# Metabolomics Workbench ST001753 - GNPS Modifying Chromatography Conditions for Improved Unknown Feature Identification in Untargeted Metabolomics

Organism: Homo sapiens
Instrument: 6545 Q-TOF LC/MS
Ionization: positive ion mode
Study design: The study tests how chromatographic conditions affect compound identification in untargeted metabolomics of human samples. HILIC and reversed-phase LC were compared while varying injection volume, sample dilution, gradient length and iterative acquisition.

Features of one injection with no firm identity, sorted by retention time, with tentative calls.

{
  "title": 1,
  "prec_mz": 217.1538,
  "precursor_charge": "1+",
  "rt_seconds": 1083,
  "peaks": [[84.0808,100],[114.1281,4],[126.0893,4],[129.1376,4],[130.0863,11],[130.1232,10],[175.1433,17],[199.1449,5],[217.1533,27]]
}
[M+H]+ of C10H20N2O3; a weak lead is N2-acetyl,N6,N6-dimethyllysine, CC(=O)NC(CCCCN(C)C)C(=O)O or something close to it.
Peak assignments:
84.0808 C5H10N+ loss of C5H11NO3
114.1281 C7H16N+ loss of C3H5NO3
129.1376 C7H17N2+ loss of C3H4O3
130.0863 C6H12NO2+ loss of C4H9NO
130.1232 C7H16NO+ loss of C3H5NO2
175.1433 C8H19N2O2+ loss of C2H2O
199.1449 C10H19N2O2+ loss of H2O
217.1533 precursor
Chance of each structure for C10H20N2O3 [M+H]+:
N2-acetyl,N6,N6-dimethyllysine, CC(=O)NC(CCCCN(C)C)C(=O)O 40%
other 60%

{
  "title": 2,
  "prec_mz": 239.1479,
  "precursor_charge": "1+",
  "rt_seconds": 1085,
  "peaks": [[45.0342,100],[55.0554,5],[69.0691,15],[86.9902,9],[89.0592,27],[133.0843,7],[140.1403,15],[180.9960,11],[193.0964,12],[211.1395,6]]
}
Tentatively pentaethylene glycol, OCCOCCOCCOCCOCCO (C10H22O6, [M+H]+). This scan alone may not settle the call.
Peak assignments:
45.0342 C2H5O+ loss of C8H18O5
55.0554 C4H7+ loss of C6H16O6
69.0691 C5H9+ loss of C5H14O6
89.0592 C4H9O2+ loss of C6H14O4
Chance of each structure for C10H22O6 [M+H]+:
pentaethylene glycol, OCCOCCOCCOCCOCCO 61%
other 39%

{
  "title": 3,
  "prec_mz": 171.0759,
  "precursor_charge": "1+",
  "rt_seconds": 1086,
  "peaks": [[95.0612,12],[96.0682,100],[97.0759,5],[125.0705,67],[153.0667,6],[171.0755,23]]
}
Tentatively 1-methyl-5-imidazolelactic acid, Cn1cncc1CC(O)C(=O)O (C7H10N2O3, [M+H]+).
Peak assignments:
95.0612 C5H7N2+ loss of C2H4O3
97.0759 C5H9N2+ loss of C2H2O3
125.0705 C6H9N2O+ loss of CH2O2
153.0667 C7H9N2O2+ loss of H2O
171.0755 precursor
Chance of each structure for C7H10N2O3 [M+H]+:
1-methyl-5-imidazolelactic acid, Cn1cncc1CC(O)C(=O)O 55%
2-hydroxy-3-(1-methylimidazol-4-yl)propanoic acid, Cn1cnc(CC(O)C(=O)O)c1 7%
other 38%

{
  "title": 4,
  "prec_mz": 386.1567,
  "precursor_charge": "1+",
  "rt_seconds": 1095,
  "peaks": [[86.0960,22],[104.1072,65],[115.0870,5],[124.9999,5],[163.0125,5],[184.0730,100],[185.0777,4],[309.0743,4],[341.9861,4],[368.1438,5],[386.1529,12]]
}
A weak lead: LPC 6:1;O2, C14H28NO9P, [M+H]+.
Peak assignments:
86.0960 C5H12N+
104.1072 C5H14NO+
124.9999 C2H6O4P+
184.0730 C5H15NO4P+
368.1438 C14H27NO8P+ loss of H2O
386.1529 precursor

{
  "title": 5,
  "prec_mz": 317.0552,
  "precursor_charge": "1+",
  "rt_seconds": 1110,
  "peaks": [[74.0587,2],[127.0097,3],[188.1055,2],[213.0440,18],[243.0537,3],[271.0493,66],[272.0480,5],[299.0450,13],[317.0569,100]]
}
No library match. Candidate ion formulas, none certain: C10H13N4O6S+ (score 0.50, explains 88%). Mass differences fit H2O to 299.0450, CH2O2 to 271.0493.

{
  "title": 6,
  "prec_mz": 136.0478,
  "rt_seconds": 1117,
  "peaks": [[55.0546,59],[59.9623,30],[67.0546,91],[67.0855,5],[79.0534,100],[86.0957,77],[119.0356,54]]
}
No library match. No formula scored well.

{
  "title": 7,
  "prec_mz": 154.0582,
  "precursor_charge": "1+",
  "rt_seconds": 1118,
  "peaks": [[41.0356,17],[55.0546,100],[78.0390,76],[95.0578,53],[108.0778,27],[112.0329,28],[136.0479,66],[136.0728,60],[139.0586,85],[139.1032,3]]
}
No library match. No formula scored well. Mass differences fit H2O to 136.0479.

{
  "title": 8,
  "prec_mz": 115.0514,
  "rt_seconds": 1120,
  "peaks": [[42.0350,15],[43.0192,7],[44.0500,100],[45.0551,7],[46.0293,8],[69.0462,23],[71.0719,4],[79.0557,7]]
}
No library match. No formula scored well. Mass differences fit CH2O2 to 69.0462. Fragments with one fitting formula: 79.0557 C6H7+, 69.0462 C3H5N2+, 44.0500 C2H6N+, 43.0192 C2H3O+, 42.0350 C2H4N+.

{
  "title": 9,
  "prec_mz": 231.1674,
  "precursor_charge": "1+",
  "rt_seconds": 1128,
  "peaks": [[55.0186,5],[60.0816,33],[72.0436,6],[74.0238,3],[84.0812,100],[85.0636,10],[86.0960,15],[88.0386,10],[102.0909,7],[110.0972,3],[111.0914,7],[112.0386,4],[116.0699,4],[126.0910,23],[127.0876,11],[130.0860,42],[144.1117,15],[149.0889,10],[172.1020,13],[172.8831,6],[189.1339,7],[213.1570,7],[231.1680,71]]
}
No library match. No formula scored well. Fragments with one fitting formula: 88.0386 C3H6NO2+, 72.0436 C3H6NO+, 60.0816 C3H10N+.

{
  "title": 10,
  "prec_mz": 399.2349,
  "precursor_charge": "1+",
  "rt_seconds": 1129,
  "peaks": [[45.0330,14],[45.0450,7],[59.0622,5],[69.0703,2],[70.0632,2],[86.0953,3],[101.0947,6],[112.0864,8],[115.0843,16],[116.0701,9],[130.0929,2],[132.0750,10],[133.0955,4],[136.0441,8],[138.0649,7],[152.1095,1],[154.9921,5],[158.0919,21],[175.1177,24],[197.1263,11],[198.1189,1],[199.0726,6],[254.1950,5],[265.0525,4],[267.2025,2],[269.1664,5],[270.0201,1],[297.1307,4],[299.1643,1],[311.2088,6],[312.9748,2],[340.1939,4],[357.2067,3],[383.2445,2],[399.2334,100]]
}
[M+H]+ of C17H30N6O5; a weak lead is Pyroglutamylisoleucylarginine, CCC(C)C(NC(=O)C1CCC(=O)N1)C(=O)NC(CCCN=C(N)N)C(=O)O or something close to it.
Peak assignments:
45.0330 C2H5O+
69.0703 C5H9+
86.0953 C5H12N+
112.0864 C5H10N3+
116.0701 C5H10NO2+
158.0919 C6H12N3O2+
175.1177 C6H15N4O2+
254.1950 C12H24N5O+ loss of C5H7NO4
267.2025 C10H27N4O4+ loss of C7H4N2O
297.1307 C11H17N6O4+ loss of C6H14O
311.2088 C15H27N4O3+ loss of C2H4N2O2
399.2334 precursor
Chance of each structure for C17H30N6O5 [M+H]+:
Pyroglutamylisoleucylarginine, CCC(C)C(NC(=O)C1CCC(=O)N1)C(=O)NC(CCCN=C(N)N)C(=O)O 20%
CC(C)CC(NC(=O)C1CCC(=O)N1)C(=O)NC(CCCN=C(N)N)C(=O)O 7%
other 73%

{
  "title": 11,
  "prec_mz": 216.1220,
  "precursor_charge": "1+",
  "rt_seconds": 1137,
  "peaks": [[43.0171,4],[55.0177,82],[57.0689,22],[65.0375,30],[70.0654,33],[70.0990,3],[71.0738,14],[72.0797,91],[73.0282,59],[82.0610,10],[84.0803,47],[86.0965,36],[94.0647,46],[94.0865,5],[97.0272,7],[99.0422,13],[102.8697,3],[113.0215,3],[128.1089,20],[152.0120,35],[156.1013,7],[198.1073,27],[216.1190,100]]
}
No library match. Candidate ion formulas, none certain: C10H18NO4+ (score 0.69, explains 73%). If C10H18NO4+: fragments: 156.1013 C8H14NO2+, 97.0272 C5H5O2+, 94.0647 C6H8N+, 86.0965 C5H12N+, 84.0803 C5H10N+, 73.0282 C3H5O2+, 72.0797 C4H10N+, 70.0654 C4H8N+, 65.0375 C5H5+, 57.0689 C4H9+, 55.0177 C3H3O+, 43.0171 C2H3O+. Mass differences fit C5H8O4 to 84.0803, C6H10O4 to 70.0654.

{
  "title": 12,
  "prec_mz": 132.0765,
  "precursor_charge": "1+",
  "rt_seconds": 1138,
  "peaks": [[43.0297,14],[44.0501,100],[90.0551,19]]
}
[M+H]+ of C4H9N3O2; probably Creatine, CN(CC(=O)O)C(=N)N or a near isomer.
Peak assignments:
44.0501 C2H6N+ loss of C2H4N2O2
90.0551 C3H8NO2+ loss of CH2N2
Chance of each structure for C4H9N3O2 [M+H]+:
Creatine, CN(CC(=O)O)C(=N)N 46%
other 54%

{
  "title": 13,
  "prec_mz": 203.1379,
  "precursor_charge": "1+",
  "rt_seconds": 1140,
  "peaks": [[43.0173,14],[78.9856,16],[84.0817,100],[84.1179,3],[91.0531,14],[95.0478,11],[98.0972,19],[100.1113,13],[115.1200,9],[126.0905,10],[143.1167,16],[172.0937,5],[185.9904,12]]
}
Ion C9H19N2O3+, likely [M+H]+ of C9H18N2O3; structure open. This scan alone may not settle the call.
Peak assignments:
43.0173 C2H3O+ loss of C7H16N2O2
84.0817 C5H10N+ loss of C4H9NO3
91.0531 C7H7+ loss of C2H12N2O3
95.0478 C6H7O+ loss of C3H12N2O2
98.0972 C6H12N+ loss of C3H7NO3
100.1113 C6H14N+ loss of C3H5NO3
126.0905 C7H12NO+ loss of C2H7NO2
143.1167 C7H15N2O+ loss of C2H4O2
Chance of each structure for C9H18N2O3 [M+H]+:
N2-acetyl,N6-methyllysine, CNCCCCC(NC(C)=O)C(=O)O 30%
other 70%

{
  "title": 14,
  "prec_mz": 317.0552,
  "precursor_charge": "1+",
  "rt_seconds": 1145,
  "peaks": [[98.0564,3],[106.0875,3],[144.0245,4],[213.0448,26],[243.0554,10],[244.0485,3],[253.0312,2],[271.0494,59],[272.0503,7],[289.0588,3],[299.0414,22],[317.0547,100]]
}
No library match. No formula scored well. Mass differences fit CH2O2 to 271.0494, C2H2O3 to 243.0554.

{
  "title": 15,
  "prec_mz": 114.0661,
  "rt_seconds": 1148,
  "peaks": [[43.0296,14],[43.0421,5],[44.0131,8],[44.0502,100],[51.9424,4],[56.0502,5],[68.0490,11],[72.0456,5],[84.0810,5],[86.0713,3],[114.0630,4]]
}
Tentatively Creatinine, CN1CC(=O)NC1=N (C4H7N3O, [M+H]+).
Peak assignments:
44.0131 CH2NO+ loss of C3H6N2
44.0502 C2H6N+ loss of C2H2N2O
56.0502 C3H6N+ loss of CH2N2O
72.0456 C3H6NO+ loss of CH2N2
Chance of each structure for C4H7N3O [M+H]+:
Creatinine, CN1CC(=O)NC1=N 69%
other 31%

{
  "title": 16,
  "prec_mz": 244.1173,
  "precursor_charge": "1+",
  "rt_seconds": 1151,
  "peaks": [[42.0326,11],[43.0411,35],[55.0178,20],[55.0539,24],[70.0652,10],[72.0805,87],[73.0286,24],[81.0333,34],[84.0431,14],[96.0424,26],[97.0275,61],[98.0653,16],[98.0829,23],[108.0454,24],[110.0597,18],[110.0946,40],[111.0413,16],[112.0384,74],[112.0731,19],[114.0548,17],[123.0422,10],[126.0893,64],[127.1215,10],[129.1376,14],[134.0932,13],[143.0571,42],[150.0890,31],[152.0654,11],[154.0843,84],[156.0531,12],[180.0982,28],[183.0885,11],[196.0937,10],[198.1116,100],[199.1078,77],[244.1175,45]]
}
Composition C11H18NO5+; not identified further. This scan alone may not settle the call.
Peak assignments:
42.0326 C2H4N+
55.0178 C3H3O+ loss of C8H15NO4
55.0539 C4H7+ loss of C7H11NO5
70.0652 C4H8N+ loss of C7H10O5
72.0805 C4H10N+ loss of C7H8O5
73.0286 C3H5O2+ loss of C8H13NO3
81.0333 C5H5O+ loss of C6H13NO4
84.0431 C4H6NO+ loss of C7H12O4
97.0275 C5H5O2+ loss of C6H13NO3
108.0454 C6H6NO+ loss of C5H12O4
110.0597 C6H8NO+ loss of C5H10O4
112.0384 C5H6NO2+ loss of C6H12O3
114.0548 C5H8NO2+ loss of C6H10O3
198.1116 C10H16NO3+ loss of CH2O2
244.1175 precursor
